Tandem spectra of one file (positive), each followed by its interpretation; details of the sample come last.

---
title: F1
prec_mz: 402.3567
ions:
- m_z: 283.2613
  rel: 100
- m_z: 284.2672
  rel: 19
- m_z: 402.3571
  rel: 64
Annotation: [M]+ of C23H48NO4; probably 2-hexadecanoyloxyethyl-bis(2-hydroxyethyl)-methylazanium, CCCCCCCCCCCCCCCC(=O)OCC[N+](C)(CCO)CCO or a near isomer. Retention time: 20.5 min.
Chance of each structure: 2-hexadecanoyloxyethyl-bis(2-hydroxyethyl)-methylazanium, CCCCCCCCCCCCCCCC(=O)OCC[N+](C)(CCO)CCO as [M]+ 70%; 2-[2-[2-(methylamino)ethoxy]ethoxy]ethyl hexadecanoate, CCCCCCCCCCCCCCCC(=O)OCCOCCOCCNC as [M+H]+ 3%; none of these 27%
Assigned peaks: 283.2613 C18H35O2+; 402.3571 C23H48NO4+ precursor

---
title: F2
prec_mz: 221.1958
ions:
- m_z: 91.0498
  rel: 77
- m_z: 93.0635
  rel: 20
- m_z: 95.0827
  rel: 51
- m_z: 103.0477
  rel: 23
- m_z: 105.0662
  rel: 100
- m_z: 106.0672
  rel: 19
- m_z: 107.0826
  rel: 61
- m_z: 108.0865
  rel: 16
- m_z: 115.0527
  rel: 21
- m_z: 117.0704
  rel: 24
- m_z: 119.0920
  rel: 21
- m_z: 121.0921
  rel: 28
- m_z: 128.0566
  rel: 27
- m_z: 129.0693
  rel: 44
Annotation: No confident match or formula. Retention time: 18.4 min.

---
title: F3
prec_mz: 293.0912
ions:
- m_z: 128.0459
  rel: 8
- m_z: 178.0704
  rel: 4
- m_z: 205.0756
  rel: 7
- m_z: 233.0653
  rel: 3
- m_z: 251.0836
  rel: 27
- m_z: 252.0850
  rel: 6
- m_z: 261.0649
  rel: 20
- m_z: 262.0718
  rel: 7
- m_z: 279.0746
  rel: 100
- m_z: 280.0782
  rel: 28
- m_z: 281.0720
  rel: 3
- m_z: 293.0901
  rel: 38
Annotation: Likely formula C17H12N2O3 ([M+H]+, ion C17H13N2O3+). Retention time: 18.4 min.
Chance of each structure for C17H12N2O3 [M+H]+: methyl 1-(furan-3-yl)-9H-pyrido[3,4-b]indole-3-carboxylate, COC(=O)c1cc2c([nH]c3ccccc32)c(-c2ccoc2)n1 43%; methyl 1-(furan-2-yl)-9H-pyrido[3,4-b]indole-3-carboxylate, COC(=O)c1cc2c([nH]c3ccccc32)c(-c2ccco2)n1 18%; COC(=O)c1ccnc2cc(-c3cc4ccccc4o3)[nH]c12 7%; none of these 32%
Assigned peaks: 205.0756 C14H9N2+; 261.0649 C16H9N2O2+; 279.0746 C16H11N2O3+; 293.0901 C17H13N2O3+ precursor

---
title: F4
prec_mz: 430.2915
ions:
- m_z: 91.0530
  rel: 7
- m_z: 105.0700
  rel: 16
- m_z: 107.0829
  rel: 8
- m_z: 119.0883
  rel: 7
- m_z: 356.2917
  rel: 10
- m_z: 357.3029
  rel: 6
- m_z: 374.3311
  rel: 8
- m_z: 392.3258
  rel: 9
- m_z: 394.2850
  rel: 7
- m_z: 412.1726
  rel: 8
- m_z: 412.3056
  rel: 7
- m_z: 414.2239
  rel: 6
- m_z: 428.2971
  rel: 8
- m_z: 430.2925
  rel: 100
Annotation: Composition C24H41NNaO4+; not identified further. This ion alone may not settle the call. Retention time: 18.2 min.

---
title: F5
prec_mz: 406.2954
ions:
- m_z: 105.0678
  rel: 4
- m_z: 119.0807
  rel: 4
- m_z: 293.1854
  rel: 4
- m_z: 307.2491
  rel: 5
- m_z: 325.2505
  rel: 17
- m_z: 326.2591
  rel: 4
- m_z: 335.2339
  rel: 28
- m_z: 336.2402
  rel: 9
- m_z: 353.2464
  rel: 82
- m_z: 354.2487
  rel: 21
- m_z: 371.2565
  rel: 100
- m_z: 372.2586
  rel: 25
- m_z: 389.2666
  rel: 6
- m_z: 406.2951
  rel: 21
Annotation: Tentatively 3,12-Diketocholanic acid, CC(CCC(=O)O)C1CCC2C3CCC4CC(=O)CCC4(C)C3CC(=O)C12C or a related isomer (C24H36O4, [M+NH4]+). Likely class: Steroids and steroid derivatives. Retention time: 19.1 min.
Chance of each structure for C24H36O4 [M+NH4]+: 3,12-Diketocholanic acid, CC(CCC(=O)O)C1CCC2C3CCC4CC(=O)CCC4(C)C3CC(=O)C12C 44%; 3,6-Diketocholanic acid, CC(CCC(=O)O)C1CCC2C3CC(=O)C4CC(=O)CCC4(C)C3CCC12C 6%; none of these 50%
Assigned peaks: 105.0678 C8H9+; 293.1854 C21H25O+; 325.2505 C23H33O+; 335.2339 C24H31O+; 353.2464 C24H33O2+; 371.2565 C24H35O3+; 389.2666 C24H37O4+; 406.2951 C24H40NO4+ precursor

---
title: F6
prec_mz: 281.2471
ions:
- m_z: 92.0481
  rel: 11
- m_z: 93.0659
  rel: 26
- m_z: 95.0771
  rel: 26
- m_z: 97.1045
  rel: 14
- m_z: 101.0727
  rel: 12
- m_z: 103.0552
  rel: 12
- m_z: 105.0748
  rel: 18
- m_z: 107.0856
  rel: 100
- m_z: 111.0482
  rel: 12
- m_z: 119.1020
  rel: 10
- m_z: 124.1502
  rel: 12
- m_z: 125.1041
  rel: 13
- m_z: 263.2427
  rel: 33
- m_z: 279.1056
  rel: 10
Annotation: Likely formula C18H32O2 ([M+H]+, ion C18H33O2+). Some main peaks are unassigned, so the spectrum may be mixed. Retention time: 20.3 min.

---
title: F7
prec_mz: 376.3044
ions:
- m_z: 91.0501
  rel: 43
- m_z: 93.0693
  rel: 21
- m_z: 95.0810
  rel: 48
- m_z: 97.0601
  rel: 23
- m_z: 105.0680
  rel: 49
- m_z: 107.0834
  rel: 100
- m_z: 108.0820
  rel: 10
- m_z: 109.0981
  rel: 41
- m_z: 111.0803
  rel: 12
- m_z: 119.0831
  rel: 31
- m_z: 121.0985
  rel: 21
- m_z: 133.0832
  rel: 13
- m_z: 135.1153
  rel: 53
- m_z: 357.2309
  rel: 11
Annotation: By mass alone: 108.0820 C7H10N+. Ranked ion formulas (unconfirmed): C20H42NO5+ (47% of fragment height). Retention time: 20.3 min.

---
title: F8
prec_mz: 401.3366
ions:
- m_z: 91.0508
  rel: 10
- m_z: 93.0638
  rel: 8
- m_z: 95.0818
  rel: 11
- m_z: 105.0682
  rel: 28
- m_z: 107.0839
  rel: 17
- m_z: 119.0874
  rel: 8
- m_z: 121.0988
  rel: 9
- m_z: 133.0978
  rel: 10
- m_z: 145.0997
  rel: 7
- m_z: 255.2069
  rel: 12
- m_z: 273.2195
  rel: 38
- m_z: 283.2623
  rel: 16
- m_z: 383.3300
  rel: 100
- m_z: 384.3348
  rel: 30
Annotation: Ranked ion formulas (unconfirmed): C25H46NaO2+ (83% of fragment height). Retention time: 20.6 min.

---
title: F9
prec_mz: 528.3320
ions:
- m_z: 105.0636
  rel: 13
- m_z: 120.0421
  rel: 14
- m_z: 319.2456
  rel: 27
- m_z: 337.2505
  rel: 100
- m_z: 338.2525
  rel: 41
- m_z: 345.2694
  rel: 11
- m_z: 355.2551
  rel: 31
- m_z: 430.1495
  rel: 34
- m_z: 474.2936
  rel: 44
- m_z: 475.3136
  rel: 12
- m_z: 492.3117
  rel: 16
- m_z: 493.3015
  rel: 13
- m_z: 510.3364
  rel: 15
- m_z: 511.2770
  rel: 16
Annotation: Ion formula probably C31H46NO6+. Likely class: Steroids and steroid derivatives. Retention time: 19.9 min.
Assigned peaks: 120.0421 C7H6NO+; 319.2456 C17H35O5+; 337.2505 C24H33O+; 474.2936 C31H40NO3+; 492.3117 C31H42NO4+

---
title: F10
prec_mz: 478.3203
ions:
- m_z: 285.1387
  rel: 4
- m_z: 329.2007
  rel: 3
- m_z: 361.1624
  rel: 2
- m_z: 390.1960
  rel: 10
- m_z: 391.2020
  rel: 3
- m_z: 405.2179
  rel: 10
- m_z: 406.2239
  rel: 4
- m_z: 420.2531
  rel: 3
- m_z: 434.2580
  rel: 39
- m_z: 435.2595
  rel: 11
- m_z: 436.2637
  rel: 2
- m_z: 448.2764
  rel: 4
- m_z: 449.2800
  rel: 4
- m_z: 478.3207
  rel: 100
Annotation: [M+H]+ of C33H39N3; best candidate, uncertain: CCN=C1C=CC(=C(c2ccc(N(CC)CC)cc2)c2ccc(N(CC)CC)cc2)c2ccccc21. Retention time: 20.6 min.
Chance of each structure: CCN=C1C=CC(=C(c2ccc(N(CC)CC)cc2)c2ccc(N(CC)CC)cc2)c2ccccc21 as [M+H]+ 57%; cascade blue, CCNc1cc(C(=C2C=CC(=[N+](CC)CC)C=C2)c2ccc(N(CC)CC)cc2)cc2ccccc12 as [M]+ 5%; CCN=C1C=C(c2ccc(N(CC)CC)cc2)C(=Cc2ccc(N(CC)CC)cc2)c2ccccc21 as [M+H]+ 5%; none of these 33%
Assigned peaks: 285.1387 C20H17N2+; 329.2007 C23H25N2+; 434.2580 C30H32N3+; 448.2764 C31H34N3+; 478.3207 C33H40N3+ precursor

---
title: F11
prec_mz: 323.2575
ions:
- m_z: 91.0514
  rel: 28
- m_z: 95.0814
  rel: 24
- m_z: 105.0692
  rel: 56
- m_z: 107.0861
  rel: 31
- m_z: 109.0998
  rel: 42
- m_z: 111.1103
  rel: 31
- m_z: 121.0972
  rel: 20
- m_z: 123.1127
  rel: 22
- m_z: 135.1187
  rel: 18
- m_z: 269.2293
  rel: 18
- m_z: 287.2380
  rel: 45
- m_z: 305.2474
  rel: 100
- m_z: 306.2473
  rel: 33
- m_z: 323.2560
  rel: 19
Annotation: Ion formula probably C20H35O3+. Retention time: 19.9 min.
Assigned peaks: 105.0692 C8H9+; 107.0861 C8H11+; 109.0998 C8H13+; 287.2380 C20H31O+; 305.2474 C20H33O2+; 323.2560 C20H35O3+ precursor

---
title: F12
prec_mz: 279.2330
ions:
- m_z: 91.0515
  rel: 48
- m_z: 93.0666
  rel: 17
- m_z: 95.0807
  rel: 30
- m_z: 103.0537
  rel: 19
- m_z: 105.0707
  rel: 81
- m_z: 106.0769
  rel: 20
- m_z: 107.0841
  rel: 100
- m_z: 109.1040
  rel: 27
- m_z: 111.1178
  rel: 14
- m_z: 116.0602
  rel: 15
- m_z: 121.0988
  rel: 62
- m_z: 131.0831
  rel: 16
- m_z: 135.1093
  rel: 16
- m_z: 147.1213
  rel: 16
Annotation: Ion formula probably C18H31O2+. Retention time: 18.9 min.
Assigned peaks: 103.0537 C8H7+; 105.0707 C8H9+; 107.0841 C8H11+; 111.1178 C8H15+; 121.0988 C9H13+; 131.0831 C10H11+

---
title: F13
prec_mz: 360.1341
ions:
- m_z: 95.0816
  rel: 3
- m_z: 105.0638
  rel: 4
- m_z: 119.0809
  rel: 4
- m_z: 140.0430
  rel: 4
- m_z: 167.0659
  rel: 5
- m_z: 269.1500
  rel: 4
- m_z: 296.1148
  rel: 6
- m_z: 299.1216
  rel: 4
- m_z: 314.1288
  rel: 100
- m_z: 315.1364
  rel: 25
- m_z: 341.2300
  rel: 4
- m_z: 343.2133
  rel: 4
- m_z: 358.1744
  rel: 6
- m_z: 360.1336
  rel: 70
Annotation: [M+H]+ of C21H17N3O3; best candidate, uncertain: O=C(NC(Cc1ccccc1)C(=O)O)c1nccc2c1[nH]c1ccccc12. Likely class: Carboxylic acids and derivatives. Retention time: 19.6 min.
Chance of each structure for C21H17N3O3 [M+H]+: O=C(NC(Cc1ccccc1)C(=O)O)c1nccc2c1[nH]c1ccccc12 60%; O=C(NC(Cc1ccccc1)C(=O)O)c1cc2c(cn1)[nH]c1ccccc12 4%; none of these 36%
Assigned peaks: 105.0638 C3H9N2O2+; 140.0430 C5H6N3O2+; 296.1148 C20H14N3+; 314.1288 C20H16N3O+; 360.1336 C21H18N3O3+ precursor

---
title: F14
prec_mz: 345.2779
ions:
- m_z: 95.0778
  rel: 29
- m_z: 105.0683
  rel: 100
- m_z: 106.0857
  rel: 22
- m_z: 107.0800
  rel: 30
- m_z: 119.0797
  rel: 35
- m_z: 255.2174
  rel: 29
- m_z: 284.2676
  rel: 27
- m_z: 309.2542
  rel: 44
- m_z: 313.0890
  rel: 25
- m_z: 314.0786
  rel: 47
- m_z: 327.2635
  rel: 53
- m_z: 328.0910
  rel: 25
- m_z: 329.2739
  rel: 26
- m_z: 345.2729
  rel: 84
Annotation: Ion formula probably C23H37O2+. Some main peaks are unassigned, so the spectrum may be mixed. Retention time: 20.3 min.

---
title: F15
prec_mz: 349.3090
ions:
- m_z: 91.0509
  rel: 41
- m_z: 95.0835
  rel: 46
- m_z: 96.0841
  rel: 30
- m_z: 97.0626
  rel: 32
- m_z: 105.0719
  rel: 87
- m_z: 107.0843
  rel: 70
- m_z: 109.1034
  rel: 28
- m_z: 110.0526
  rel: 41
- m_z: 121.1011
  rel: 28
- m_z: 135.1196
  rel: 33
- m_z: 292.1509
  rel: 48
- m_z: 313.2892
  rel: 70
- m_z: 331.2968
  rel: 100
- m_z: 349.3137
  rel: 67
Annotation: Losses from the precursor: H2O to 331.2968. By mass alone: 121.1011 C9H13+. Retention time: 19.0 min.

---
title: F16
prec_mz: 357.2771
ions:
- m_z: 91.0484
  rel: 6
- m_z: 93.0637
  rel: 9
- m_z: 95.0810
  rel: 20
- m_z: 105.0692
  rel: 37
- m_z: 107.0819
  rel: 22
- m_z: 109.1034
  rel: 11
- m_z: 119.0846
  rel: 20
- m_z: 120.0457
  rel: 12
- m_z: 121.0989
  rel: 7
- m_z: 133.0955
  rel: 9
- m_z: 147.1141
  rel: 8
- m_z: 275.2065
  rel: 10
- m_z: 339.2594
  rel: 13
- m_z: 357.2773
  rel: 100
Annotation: Ranked ion formulas (unconfirmed): C19H37N2O4+ (72% of fragment height). If right, neutral C19H36N2O4, [M+H]+. Assuming C19H37N2O4+: peaks explained: 339.2594 C19H35N2O3+, 133.0955 C5H13N2O2+, 121.0989 C9H13+, 120.0457 C7H6NO+, 119.0846 C9H11+, 107.0819 C3H11N2O2+, 105.0692 C8H9+, 93.0637 C2H9N2O2+, 91.0484 C2H7N2O2+. Retention time: 20.4 min.

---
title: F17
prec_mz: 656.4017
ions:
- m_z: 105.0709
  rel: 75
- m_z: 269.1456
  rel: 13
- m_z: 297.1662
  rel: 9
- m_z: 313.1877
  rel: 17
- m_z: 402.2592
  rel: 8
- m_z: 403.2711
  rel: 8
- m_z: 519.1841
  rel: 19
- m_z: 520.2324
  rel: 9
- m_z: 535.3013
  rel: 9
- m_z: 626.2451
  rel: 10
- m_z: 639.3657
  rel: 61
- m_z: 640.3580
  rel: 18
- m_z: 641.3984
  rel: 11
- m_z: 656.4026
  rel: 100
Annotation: Ranked ion formulas (unconfirmed): C34H58NO11+ (72% of fragment height). Retention time: 19.3 min.

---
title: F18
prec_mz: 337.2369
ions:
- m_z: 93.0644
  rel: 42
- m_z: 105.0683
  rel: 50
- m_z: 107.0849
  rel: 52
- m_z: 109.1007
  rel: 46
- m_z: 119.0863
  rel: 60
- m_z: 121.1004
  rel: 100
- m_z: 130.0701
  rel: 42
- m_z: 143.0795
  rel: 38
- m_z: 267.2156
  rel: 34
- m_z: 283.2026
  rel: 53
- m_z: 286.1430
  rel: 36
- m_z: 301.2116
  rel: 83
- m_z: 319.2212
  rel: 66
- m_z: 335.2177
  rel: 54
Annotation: Composition C20H33O4+; not identified further. Some main peaks are unassigned, so the spectrum may be mixed. Retention time: 18.9 min.

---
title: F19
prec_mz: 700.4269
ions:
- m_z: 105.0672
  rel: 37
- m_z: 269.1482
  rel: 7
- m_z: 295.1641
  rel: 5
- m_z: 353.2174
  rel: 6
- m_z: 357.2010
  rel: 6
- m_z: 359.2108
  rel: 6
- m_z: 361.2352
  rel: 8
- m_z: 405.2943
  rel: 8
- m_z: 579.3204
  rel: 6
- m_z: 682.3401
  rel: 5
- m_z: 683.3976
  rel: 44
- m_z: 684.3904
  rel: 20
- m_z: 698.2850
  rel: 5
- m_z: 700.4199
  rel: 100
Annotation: Losses from the precursor: NH3 to 683.3976. Retention time: 19.3 min.

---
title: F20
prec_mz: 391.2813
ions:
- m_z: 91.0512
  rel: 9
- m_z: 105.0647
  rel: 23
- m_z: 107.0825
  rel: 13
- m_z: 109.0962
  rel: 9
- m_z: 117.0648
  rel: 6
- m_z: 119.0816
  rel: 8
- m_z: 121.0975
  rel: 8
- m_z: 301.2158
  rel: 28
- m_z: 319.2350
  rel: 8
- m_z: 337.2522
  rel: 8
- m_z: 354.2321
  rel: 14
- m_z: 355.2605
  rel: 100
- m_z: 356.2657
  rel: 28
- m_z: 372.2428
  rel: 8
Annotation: Ion formula probably C24H39O4+. Retention time: 19.3 min.
Assigned peaks: 301.2158 C20H29O2+; 337.2522 C24H33O+; 355.2605 C24H35O2+

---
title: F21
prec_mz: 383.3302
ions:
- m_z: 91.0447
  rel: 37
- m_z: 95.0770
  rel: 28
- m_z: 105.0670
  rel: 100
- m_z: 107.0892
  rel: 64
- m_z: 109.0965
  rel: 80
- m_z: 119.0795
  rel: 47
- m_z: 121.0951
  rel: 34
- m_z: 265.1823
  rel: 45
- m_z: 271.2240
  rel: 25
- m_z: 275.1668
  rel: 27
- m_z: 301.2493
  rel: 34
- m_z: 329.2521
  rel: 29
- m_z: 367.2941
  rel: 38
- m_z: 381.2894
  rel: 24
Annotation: By mass alone: 121.0951 C4H13N2O2+, 119.0795 C4H11N2O2+. Retention time: 20.7 min.

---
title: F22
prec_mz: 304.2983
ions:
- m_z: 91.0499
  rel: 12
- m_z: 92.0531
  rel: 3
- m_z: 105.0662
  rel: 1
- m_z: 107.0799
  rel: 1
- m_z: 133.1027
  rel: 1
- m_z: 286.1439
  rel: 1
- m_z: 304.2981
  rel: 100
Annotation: Ion formula probably C21H38N+. A better scan would help confirm this. Retention time: 18.6 min.

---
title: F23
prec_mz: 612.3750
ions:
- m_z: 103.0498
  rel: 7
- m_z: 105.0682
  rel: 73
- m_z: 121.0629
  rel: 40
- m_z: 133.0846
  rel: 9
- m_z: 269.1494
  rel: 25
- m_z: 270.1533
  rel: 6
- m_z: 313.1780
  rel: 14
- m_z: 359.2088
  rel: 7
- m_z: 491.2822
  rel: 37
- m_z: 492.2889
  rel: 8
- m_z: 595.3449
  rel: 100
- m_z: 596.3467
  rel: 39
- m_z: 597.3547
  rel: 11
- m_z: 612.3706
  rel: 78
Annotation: Losses from the precursor: NH3 to 595.3449. Retention time: 19.7 min.

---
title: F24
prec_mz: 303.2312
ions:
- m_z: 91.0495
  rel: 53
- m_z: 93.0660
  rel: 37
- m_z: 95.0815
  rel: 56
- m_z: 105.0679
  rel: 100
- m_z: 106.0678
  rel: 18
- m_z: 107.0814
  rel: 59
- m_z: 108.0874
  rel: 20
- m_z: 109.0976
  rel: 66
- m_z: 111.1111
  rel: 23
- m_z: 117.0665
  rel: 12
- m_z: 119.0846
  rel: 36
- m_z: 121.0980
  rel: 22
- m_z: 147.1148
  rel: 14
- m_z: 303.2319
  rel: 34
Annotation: Composition C20H31O2+; not identified further. Some main peaks are unassigned, so the spectrum may be mixed. Retention time: 19.2 min.

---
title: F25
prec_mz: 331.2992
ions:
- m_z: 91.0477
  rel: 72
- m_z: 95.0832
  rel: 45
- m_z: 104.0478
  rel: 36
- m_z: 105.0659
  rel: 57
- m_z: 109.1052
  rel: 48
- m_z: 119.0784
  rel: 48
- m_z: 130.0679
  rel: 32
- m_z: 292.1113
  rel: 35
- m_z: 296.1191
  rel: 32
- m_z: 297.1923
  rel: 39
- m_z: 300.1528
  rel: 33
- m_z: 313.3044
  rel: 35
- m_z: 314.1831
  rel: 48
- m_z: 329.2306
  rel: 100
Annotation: Not annotated. Retention time: 19.0 min.

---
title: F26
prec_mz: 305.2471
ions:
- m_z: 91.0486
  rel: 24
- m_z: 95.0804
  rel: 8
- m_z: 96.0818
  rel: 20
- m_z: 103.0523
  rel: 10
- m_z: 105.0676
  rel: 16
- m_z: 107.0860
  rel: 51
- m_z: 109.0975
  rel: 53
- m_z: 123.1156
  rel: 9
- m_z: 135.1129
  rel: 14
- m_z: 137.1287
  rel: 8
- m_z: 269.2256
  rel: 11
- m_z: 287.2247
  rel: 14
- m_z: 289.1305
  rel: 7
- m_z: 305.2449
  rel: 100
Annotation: Composition C20H33O2+; not identified further. Retention time: 19.9 min.

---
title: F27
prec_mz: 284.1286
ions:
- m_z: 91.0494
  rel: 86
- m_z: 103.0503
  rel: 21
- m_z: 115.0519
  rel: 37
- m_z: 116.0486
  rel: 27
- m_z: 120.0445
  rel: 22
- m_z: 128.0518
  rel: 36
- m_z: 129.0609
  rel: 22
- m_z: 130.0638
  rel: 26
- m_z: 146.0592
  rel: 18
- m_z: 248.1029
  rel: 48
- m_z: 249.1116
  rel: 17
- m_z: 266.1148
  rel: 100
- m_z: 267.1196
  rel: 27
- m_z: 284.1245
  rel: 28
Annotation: Ion formula probably C17H18NO3+. Retention time: 18.4 min.
Assigned peaks: 115.0519 C9H7+; 116.0486 C8H6N+; 120.0445 C7H6NO+; 130.0638 C9H8N+; 146.0592 C9H8NO+; 248.1029 C17H14NO+; 266.1148 C17H16NO2+; 284.1245 C17H18NO3+ precursor

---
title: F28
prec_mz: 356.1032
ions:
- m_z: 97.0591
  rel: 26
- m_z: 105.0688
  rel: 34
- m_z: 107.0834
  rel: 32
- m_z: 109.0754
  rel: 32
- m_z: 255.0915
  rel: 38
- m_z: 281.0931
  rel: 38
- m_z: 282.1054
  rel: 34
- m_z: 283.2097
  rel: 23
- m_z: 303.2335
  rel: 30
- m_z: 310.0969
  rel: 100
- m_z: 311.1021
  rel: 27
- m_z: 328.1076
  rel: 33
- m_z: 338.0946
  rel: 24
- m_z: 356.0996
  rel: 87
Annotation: Ion formula probably C21H14N3O3+. Retention time: 19.1 min.

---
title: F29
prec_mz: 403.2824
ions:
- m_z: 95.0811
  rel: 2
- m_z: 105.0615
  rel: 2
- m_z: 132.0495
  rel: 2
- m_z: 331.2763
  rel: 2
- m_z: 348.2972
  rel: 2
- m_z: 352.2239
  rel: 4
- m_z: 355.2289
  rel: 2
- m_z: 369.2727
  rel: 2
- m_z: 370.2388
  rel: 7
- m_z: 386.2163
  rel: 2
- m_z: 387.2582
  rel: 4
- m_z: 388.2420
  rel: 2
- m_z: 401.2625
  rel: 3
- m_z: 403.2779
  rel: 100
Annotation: Ion formula probably C25H39O4+. A better scan would help confirm this. Retention time: 18.6 min.

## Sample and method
Species: Streptomyces
Mass spectrometer: micrOTOF-Q II
Study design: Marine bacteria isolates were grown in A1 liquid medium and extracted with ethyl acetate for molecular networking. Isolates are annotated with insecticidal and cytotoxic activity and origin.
Insecticidal activity class: C
Setting: deep sea
Extract: ethyl acetate
Method: C18 reverse phase, ESI positive, micrOTOF-Q II
Medium: A1 liquid medium
Material: bacterial culture extract
Title: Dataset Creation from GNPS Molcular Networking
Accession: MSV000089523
